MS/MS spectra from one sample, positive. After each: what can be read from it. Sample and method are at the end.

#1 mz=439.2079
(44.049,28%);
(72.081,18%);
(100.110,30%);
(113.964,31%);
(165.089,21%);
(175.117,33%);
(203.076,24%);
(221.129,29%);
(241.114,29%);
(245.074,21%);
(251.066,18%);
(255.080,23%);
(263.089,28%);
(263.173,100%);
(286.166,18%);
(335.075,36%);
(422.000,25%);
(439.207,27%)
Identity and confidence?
Neutral losses: C6H8O6 to 263.173. Low-mass fragments fit 72.081 C4H10N+, 44.049 C2H6N+.

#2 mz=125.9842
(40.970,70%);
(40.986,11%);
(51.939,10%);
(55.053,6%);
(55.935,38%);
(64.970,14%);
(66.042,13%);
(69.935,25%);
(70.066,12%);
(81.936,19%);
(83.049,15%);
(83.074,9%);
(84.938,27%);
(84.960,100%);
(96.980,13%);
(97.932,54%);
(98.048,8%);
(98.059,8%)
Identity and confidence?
Reads as inorganic or metal-containing ion. Confidence 0.80.

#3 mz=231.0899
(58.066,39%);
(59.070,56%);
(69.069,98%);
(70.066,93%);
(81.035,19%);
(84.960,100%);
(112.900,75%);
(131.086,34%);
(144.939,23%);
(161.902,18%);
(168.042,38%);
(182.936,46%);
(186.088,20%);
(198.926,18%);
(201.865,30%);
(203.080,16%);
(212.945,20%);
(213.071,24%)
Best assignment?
Low-mass fragments fit 70.066 C4H8N+, 69.069 C5H9+, 58.066 C3H8N+.

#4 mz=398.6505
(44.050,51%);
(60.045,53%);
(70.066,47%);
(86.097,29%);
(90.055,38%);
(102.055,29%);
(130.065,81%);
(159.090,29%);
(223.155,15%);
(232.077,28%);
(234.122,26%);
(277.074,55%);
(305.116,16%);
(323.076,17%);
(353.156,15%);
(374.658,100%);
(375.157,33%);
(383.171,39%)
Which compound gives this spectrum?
Low-mass fragments fit 130.065 C9H8N+, 102.055 C4H8NO2+, 90.055 C3H8NO2+, 86.097 C5H12N+, 70.066 C4H8N+, 60.045 C2H6NO+, 44.050 C2H6N+.

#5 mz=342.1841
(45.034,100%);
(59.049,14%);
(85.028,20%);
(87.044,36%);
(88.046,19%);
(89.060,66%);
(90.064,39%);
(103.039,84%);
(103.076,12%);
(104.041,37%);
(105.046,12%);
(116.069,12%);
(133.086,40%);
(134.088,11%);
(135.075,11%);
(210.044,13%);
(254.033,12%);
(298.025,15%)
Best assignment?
Low-mass fragments fit 133.086 C6H13O3+, 116.069 C5H10NO2+, 103.076 C5H11O2+, 103.039 C4H7O3+, 89.060 C4H9O2+, 87.044 C4H7O2+, 85.028 C4H5O2+, 59.049 C3H7O+, 45.034 C2H5O+.

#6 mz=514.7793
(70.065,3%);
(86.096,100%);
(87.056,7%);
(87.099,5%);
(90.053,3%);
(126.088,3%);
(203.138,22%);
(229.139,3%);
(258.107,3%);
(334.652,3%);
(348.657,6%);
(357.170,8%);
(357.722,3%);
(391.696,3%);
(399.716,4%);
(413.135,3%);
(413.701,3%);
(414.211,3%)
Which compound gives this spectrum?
Low-mass fragments fit 87.056 C3H7N2O+, 86.096 C5H12N+.

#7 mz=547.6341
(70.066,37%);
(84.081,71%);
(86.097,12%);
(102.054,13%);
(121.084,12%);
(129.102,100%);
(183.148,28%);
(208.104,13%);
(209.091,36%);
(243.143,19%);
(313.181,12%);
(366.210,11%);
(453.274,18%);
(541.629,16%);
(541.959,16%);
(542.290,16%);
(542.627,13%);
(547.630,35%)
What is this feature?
Low-mass fragments fit 102.054 C4H8NO2+, 86.097 C5H12N+, 84.081 C5H10N+, 70.066 C4H8N+.

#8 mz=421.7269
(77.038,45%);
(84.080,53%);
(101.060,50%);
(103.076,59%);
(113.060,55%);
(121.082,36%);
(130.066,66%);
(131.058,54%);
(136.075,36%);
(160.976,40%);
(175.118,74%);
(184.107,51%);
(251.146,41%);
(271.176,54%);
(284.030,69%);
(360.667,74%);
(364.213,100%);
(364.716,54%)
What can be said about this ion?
Low-mass fragments fit 130.066 C9H8N+, 113.060 C6H9O2+, 103.076 C5H11O2+, 101.060 C5H9O2+, 84.080 C5H10N+, 77.038 C6H5+.

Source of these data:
Organism or sample type: Homo sapiens
Mass spectrometer: 6545 Q-TOF LC/MS
Study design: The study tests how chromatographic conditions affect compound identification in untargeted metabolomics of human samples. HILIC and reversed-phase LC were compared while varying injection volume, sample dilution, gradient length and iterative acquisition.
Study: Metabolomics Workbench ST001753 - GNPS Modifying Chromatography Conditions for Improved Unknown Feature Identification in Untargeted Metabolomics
Tags: GNPS
MassIVE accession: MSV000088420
